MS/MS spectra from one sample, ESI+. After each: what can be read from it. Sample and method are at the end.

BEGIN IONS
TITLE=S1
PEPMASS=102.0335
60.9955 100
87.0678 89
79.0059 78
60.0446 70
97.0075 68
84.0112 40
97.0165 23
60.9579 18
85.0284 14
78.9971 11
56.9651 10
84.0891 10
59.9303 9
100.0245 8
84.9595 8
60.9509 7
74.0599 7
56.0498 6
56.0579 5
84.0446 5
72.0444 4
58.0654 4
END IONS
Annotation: Unassigned. Eluted at 1.2 min.

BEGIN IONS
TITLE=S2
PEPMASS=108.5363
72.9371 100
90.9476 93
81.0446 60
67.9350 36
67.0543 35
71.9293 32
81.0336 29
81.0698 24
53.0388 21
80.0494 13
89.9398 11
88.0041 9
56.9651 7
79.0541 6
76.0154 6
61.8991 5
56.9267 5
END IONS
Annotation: Not annotated. Eluted at 1.3 min.

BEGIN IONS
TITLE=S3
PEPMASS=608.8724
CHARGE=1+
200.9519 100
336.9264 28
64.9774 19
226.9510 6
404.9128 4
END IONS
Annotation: Likely inorganic or metal-containing ion. Eluted at 1.4 min.

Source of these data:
Organism or sample type: Homo sapiens
Material: plasma
Method: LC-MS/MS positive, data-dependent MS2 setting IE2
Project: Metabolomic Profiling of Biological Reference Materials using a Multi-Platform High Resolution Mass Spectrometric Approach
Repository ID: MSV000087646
